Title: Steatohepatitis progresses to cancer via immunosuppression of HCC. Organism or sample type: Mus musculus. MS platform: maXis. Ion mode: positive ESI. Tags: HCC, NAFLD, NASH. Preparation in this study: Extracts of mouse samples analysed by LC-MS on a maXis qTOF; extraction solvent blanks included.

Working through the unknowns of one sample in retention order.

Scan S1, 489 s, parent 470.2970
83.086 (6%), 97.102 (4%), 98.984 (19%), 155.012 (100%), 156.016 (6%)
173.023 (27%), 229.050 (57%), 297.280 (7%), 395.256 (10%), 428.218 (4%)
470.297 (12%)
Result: Probably LPG O-16:1, C22H45O8P, as [M+H]+. What was isolated is the M+1 isotope of that ion.

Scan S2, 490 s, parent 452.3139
120.014 (3%), 155.012 (8%), 162.021 (6%), 180.036 (9%), 186.107 (2%)
196.210 (2%), 280.302 (49%) C19H38N+ loss of C3H9O6P, 281.303 (10%), 286.089 (2%), 298.312 (19%) C19H40NO+ loss of C3H7O5P
299.321 (4%), 378.274 (4%) C19H41NO4P+ loss of C3H6O2, 409.269 (4%) C20H42O6P+ loss of C2H5N, 415.287 (2%), 434.304 (5%) C22H45NO5P+ loss of H2O
435.306 (3%), 449.314 (3%), 450.241 (2%), 450.360 (4%), 452.315 (100%) C22H47NO6P+ (precursor)
Result: Likely formula C22H46NO6P ([M+H]+, ion C22H47NO6P+).

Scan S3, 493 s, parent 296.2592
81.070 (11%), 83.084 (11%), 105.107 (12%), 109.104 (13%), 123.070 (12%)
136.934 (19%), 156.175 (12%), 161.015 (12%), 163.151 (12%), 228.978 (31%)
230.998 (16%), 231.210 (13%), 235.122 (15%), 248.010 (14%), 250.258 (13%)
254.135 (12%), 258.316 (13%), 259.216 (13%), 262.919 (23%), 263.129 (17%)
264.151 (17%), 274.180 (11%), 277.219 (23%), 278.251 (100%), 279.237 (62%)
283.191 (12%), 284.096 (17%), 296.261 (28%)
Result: Tentative composition C18H34NO2+. Some main peaks are unassigned, so the spectrum may be mixed.

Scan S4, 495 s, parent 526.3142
88.039 (8%) C3H6NO2+, 106.050 (12%) C3H8NO3+, 155.012 (7%), 173.022 (7%) C3H10O6P+, 184.075 (29%)
341.307 (100%) C21H41O3+ loss of C3H8NO6P, 342.309 (24%), 354.302 (6%) C21H40NO3+ loss of C3H9O6P, 421.271 (8%) C21H42O6P+ loss of C3H7NO3, 508.303 (14%) C24H47NO8P+ loss of H2O
524.372 (13%), 526.313 (24%) C24H49NO9P+ (precursor)
Result: Tentatively the lipid LPS 18:0 (C24H48NO9P, [M+H]+).

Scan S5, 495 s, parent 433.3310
120.013 (4%), 133.100 (4%) C10H13+, 147.124 (8%), 161.135 (12%) C12H17+, 172.955 (4%)
173.135 (6%) C13H17+, 179.039 (4%), 196.068 (7%), 255.210 (40%) C19H27+ loss of C8H18O4, 256.216 (11%)
273.224 (55%) C19H29O+ loss of C8H16O3, 274.224 (11%), 282.175 (4%), 285.249 (4%), 313.282 (5%)
326.284 (4%), 357.283 (5%) C24H37O2+ loss of C3H8O2, 358.244 (5%), 359.248 (5%), 397.309 (5%) C27H41O2+ loss of 2 H2O
415.198 (4%), 415.321 (35%) C27H43O3+ loss of H2O, 416.328 (8%), 419.319 (8%) C26H43O4+ loss of CH2, 431.290 (10%)
431.362 (6%), 431.399 (5%), 433.334 (100%) C27H45O4+ (precursor)
Result: Tentative composition C27H45O4+.
Ranked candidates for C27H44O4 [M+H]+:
- 0.14 CC1COC(C2(O)OC3CC4C5CCC6CC(O)CCC6(C)C5CCC4(C)C3C2C)C1
- 0.06 Barbourgenin, CC1C2C(CC3C4CCC5CC(O)CCC5(C)C4CCC32C)OC12CCC(CO)CO2
- 0.05 CC1COC2(OC3CC4C5CCC6CC(O)CCC6(C)C5CCC4(C)C3C2C)C(O)C1
- 0.05 CC1C2C(CC3C4CCC5CC(O)CCC5(C)C4CCC32C)OC12CCC(C)(O)CO2
- 0.04 CC1COC2(OC3CC4C5CCC6CC(O)CCC6(C)C5CCC4(C)C3C2C)C1CO
- 0.66 none of these

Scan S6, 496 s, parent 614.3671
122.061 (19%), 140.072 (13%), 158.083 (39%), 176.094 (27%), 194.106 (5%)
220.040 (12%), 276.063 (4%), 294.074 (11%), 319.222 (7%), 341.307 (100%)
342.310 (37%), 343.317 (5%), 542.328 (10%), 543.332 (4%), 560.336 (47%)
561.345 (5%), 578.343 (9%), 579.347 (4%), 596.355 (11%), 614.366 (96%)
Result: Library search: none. Ranked ion formulas (unconfirmed): C30H52N3O10+ 0.25. Losses from the precursor: H2O to 596.355, 3 H2O to 560.336.

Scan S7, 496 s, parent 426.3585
85.028 (17%) C4H5O2+, 109.100 (1%) C8H13+, 119.086 (2%) C9H11+, 121.102 (2%) C9H13+, 123.118 (3%) C9H15+
144.107 (2%), 147.118 (1%) C11H15+, 149.098 (4%) C10H13O+, 149.136 (2%), 161.133 (3%) C12H17+
175.114 (2%) C12H15O+, 175.148 (5%) C13H19+, 177.129 (3%) C12H17O+, 177.159 (3%), 183.042 (2%)
189.164 (2%) C14H21+, 203.147 (3%), 205.157 (2%), 243.179 (2%), 247.244 (2%) C18H31+ loss of C7H17NO4
265.252 (2%) C18H33O+ loss of C7H15NO3, 299.260 (4%) C18H35O3+ loss of C7H13NO, 367.289 (7%) C22H39O4+ loss of C3H9N, 407.332 (5%), 408.329 (1%)
424.317 (2%), 424.360 (2%), 426.361 (100%) C25H48NO4+ (precursor)
Result: Tentative composition C25H48NO4+.

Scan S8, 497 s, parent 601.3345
155.013 (13%), 184.076 (11%), 341.308 (100%) C21H41O3+, 342.310 (20%), 583.330 (21%) C27H52O11P+ loss of H2O
584.332 (7%), 598.397 (6%)
Result: Probably LPI 18:0, C27H53O12P, as [M+H]+.

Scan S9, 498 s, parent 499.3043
98.985 (8%) H4O4P+, 104.111 (8%), 155.012 (24%), 173.019 (8%), 184.074 (21%)
229.047 (7%) C6H14O7P+, 327.292 (100%) C20H39O3+ loss of C3H9O6P, 328.294 (19%), 463.286 (7%) C23H44O7P+ loss of 2 H2O, 481.295 (9%) C23H46O8P+ loss of H2O
496.343 (16%), 496.380 (26%), 497.327 (10%), 497.370 (12%)
Result: Tentatively the lipid LPG 17:0 (C23H47O9P, [M+H]+). A better scan would help confirm this.

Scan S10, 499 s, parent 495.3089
81.068 (4%), 95.086 (5%) C7H11+, 97.102 (6%) C7H13+, 98.984 (21%) H4O4P+, 104.108 (16%)
111.118 (5%) C8H15+, 121.104 (5%) C9H13+, 123.118 (6%) C9H15+, 125.001 (6%) C2H6O4P+, 155.012 (100%)
173.023 (43%), 184.079 (16%), 229.049 (56%), 247.064 (20%), 323.301 (6%)
327.291 (40%) C20H39O3+ loss of C4H9O5P, 353.307 (4%) C22H41O3+ loss of C2H7O5P, 493.309 (4%), 493.341 (5%), 495.311 (58%) C24H48O8P+ (precursor)
Result: Probably LPG O-18:2, C24H47O8P, as [M+H]+.

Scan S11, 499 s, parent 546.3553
86.094 (4%), 95.087 (4%) C7H11+, 106.049 (5%) C3H8NO3+, 146.984 (41%), 176.993 (4%) C3H7NaO5P+
184.075 (28%), 208.001 (12%), 267.270 (4%) C18H35O+, 282.041 (5%), 341.306 (51%) C21H41O3+
342.310 (11%), 363.287 (4%), 381.296 (5%), 421.203 (6%), 461.267 (38%) C21H43NaO7P+ loss of C5H11N
462.274 (8%), 477.236 (8%), 478.239 (10%), 487.282 (28%) C23H45NaO7P+ loss of C3H9N, 488.289 (10%)
495.238 (9%), 526.337 (6%), 535.251 (4%), 543.360 (5%), 543.412 (5%)
544.325 (12%), 544.446 (4%), 546.353 (100%) C26H54NNaO7P+ (precursor)
Result: Probably LPC 18:0, C26H54NO7P, as [M+Na]+.

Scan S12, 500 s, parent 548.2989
95.085 (8%), 106.054 (5%), 120.970 (4%) C2H2O4P+, 136.929 (5%), 146.982 (29%) C2H5NaO4P+
184.077 (17%) C12H10NO+, 195.007 (5%), 208.003 (9%), 267.270 (4%) C18H35O+, 308.945 (5%)
341.311 (50%) C21H41O3+, 342.315 (15%), 412.158 (6%), 443.254 (14%), 444.257 (4%)
461.268 (40%), 462.269 (13%), 465.224 (4%), 477.234 (9%), 487.285 (21%)
492.767 (4%), 495.249 (6%), 502.271 (7%), 526.308 (4%), 545.289 (18%)
545.785 (9%), 546.354 (86%), 548.298 (100%) C24H48NNaO9P+ (precursor)
Result: Ion formula C24H48NNaO9P+; adduct and structure open.

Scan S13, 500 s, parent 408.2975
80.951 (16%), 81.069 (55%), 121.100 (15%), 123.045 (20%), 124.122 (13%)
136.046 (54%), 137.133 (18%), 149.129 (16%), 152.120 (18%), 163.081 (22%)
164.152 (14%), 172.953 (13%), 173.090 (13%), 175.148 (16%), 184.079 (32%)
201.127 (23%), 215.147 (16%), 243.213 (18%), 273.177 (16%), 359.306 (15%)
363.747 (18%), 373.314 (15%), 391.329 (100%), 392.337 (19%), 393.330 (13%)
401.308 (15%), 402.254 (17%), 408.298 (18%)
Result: Tentative composition C24H42NO2S+. A better scan would help confirm this.

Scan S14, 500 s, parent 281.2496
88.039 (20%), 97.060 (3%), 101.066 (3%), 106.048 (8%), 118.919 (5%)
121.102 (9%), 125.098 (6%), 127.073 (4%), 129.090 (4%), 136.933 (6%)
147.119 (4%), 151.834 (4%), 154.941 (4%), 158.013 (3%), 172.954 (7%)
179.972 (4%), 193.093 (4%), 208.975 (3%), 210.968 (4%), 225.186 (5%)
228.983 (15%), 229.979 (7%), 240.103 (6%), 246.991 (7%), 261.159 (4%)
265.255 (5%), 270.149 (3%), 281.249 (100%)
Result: Tentative composition C18H33O2+. A better scan would help confirm this.

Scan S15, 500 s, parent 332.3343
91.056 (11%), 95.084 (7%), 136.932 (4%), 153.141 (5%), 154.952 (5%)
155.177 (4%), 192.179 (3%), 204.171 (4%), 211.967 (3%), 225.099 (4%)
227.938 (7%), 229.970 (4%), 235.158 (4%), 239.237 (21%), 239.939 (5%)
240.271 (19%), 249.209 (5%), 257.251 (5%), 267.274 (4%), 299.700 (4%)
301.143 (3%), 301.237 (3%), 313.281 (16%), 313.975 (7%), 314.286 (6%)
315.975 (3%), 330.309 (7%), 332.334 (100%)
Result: Tentative composition C23H42N+.

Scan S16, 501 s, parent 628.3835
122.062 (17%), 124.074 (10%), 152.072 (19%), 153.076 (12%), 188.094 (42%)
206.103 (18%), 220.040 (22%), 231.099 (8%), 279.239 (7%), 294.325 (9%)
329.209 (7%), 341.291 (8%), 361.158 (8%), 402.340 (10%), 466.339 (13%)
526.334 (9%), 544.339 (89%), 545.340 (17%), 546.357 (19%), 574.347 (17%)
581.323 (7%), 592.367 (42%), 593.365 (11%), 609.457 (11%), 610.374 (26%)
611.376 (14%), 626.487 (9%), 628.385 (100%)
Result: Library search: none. Ranked ion formulas (unconfirmed): C29H59NO11P+ 0.73; C31H54N3O10+ 0.21. Top candidate: [M+H]+ of C29H58NO11P. If C29H59NO11P+: fragments: 610.374 C29H57NO10P+, 574.347 C29H53NO8P+, 546.357 C28H53NO7P+, 544.339 C28H51NO7P+, 466.339 C23H48NO8+, 402.340 C26H44NO2+, 231.099 C7H20O6P+, 206.103 C8H16NO5+, 188.094 C8H14NO4+, 153.076 C5H13O5+, 152.072 C8H10NO2+, 124.074 C7H10NO+, 122.062 C7H8NO+. Losses from the precursor: H2O to 610.374, 2 H2O to 592.367, 3 H2O to 574.347.

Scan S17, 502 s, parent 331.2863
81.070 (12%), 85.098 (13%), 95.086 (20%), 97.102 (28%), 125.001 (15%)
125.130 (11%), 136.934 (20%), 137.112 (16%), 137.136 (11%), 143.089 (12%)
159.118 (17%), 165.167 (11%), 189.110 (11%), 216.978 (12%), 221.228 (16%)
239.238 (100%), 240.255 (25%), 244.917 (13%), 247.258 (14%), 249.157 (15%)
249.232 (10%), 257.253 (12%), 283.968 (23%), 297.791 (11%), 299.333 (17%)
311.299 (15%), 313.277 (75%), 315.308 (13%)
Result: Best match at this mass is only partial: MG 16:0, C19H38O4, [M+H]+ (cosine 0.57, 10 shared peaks). Ranked ion formulas (unconfirmed): C19H39O4+ 0.64. Top candidate: [M+H]+ of C19H38O4. If C19H39O4+: main product ions: 313.277 C19H37O3+, 239.238 C16H31O+, 221.228 C16H29+, 159.118 C12H15+, 97.102 C7H13+, 95.086 C7H11+, 81.070 C6H9+. Losses from the precursor: H2O to 313.277.

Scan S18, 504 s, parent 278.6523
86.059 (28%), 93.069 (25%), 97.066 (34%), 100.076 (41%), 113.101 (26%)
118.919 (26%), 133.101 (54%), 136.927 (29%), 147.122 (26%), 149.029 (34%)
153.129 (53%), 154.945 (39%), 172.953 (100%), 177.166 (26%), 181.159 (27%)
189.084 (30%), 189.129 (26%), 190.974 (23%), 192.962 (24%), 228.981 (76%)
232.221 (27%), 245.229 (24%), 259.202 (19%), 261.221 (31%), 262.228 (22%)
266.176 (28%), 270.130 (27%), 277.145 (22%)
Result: Likely inorganic or metal-containing ion. A better scan would help confirm this.

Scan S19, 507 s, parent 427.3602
85.027 (31%) C4H5O2+, 95.085 (28%) C7H11+, 107.086 (17%) C8H11+, 109.101 (29%) C8H13+, 119.087 (16%) C9H11+
121.102 (25%) C9H13+, 133.103 (17%) C10H13+, 147.116 (21%) C11H15+, 149.095 (19%), 149.132 (25%) C11H17+
151.076 (13%) C9H11O2+, 153.131 (12%), 161.134 (18%) C12H17+, 163.080 (12%), 163.155 (18%)
173.137 (25%), 177.131 (12%), 177.168 (26%), 189.163 (31%) C14H21+, 200.156 (13%)
203.180 (27%) C15H23+, 233.189 (13%) C16H25O+ loss of C13H22O, 277.208 (13%), 391.346 (18%), 409.350 (60%) C29H45O+ loss of H2O
425.342 (13%), 425.381 (13%), 427.362 (100%) C29H47O2+ (precursor)
Result: Likely formula C29H46O2 ([M+H]+, ion C29H47O2+).
Ranked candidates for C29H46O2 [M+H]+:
- 0.16 C=C(C)C1CCC2(C=O)CCC3C(CCC4C3(C)CCC3C(C)(C)C(O)CCC34C)C12
- 0.06 CC1(C)CCC2(O)CCC3(C)C(=CCC4C5(C)CCC(=O)C(C)(C)C5CCC43C)C2C1
- 0.03 C=C(C)C1CCC2(C)C1CCC1(C)C2CCC2C3(C)CCC(O)C(=C)C3C(O)CC21C
- 0.75 none of these
